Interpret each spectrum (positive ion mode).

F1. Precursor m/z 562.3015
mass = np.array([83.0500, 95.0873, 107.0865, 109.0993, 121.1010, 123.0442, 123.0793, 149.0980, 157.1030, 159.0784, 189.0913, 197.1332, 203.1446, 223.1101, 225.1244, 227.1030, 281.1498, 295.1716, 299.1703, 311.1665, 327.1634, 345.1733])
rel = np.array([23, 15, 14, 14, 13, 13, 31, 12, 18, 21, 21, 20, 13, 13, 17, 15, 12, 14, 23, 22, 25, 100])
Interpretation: Ion formula C30H44NO9+; adduct and structure open. Another ion of the same compound would help confirm this. It comes off at 7.2 min.

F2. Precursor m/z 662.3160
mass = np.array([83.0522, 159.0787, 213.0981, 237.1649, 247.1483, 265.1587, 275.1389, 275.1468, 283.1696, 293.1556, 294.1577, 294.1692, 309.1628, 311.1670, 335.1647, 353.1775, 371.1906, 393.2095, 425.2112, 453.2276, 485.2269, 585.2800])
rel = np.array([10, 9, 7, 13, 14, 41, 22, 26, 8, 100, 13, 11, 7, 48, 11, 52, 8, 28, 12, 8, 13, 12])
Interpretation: Best ion formula, uncertain: C34H48NO12+. This scan alone may not settle the call. It comes off at 7.3 min.

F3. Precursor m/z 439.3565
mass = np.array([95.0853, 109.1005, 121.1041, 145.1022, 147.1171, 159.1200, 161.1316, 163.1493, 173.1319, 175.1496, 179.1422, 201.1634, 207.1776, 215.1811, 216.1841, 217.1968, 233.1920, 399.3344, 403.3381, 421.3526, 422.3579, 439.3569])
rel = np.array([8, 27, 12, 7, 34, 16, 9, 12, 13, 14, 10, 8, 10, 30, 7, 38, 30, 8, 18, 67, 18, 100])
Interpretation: Ion formula C30H47O2+; adduct and structure open. This scan alone may not settle the call. It comes off at 7.3 min.

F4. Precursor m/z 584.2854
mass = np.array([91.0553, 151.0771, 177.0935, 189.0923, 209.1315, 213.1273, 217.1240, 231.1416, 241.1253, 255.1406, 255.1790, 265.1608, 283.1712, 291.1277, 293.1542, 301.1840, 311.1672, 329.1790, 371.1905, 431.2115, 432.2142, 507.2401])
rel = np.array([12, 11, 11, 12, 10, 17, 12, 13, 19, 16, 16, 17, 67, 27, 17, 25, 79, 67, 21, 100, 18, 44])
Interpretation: Unknown. It comes off at 7.3 min.

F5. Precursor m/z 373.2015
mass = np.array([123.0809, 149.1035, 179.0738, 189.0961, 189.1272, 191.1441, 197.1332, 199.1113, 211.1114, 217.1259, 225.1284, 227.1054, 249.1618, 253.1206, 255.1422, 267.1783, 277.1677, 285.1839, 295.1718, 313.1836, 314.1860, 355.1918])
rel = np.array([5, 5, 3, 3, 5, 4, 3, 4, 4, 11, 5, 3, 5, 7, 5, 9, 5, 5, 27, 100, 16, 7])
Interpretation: Ion formula C22H29O5+; adduct and structure open. This scan alone may not settle the call. Some main peaks are unassigned, so the spectrum may be mixed. It comes off at 7.4 min.

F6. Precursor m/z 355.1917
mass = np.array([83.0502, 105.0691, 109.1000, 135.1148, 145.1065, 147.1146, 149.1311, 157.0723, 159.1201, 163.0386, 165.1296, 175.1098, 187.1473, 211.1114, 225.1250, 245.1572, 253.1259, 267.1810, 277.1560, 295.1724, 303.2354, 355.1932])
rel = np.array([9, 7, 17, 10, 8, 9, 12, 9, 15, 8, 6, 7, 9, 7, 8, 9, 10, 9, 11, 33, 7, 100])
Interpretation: By mass alone: 105.0691 C8H9+. It comes off at 7.4 min.

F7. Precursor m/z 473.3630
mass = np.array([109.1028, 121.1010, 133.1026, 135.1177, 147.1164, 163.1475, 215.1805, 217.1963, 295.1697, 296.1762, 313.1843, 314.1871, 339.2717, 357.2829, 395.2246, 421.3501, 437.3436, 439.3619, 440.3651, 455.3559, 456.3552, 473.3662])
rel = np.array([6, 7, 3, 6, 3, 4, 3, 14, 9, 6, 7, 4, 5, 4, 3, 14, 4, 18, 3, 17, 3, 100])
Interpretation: By mass alone: 163.1475 C12H19+, 147.1164 C11H15+. It comes off at 7.4 min.

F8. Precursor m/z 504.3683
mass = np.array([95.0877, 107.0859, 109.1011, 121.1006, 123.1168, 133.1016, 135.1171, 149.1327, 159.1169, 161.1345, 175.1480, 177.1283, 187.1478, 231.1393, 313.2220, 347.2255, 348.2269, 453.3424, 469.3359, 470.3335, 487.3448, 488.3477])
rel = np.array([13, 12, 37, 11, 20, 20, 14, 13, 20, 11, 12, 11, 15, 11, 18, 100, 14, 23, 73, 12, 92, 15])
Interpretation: Ion formula C30H50NO5+; adduct and structure open. Another ion of the same compound would help confirm this. It comes off at 7.5 min.

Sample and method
Sample origin: Euphorbia segetalis
Mass spectrometer: Maxis II q-TOF
Study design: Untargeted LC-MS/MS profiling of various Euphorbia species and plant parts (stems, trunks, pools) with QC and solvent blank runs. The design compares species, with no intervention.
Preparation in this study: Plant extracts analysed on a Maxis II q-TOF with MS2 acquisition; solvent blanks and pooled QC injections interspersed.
Project: Various plant parts
Keywords: Euphorbia, LC-MS
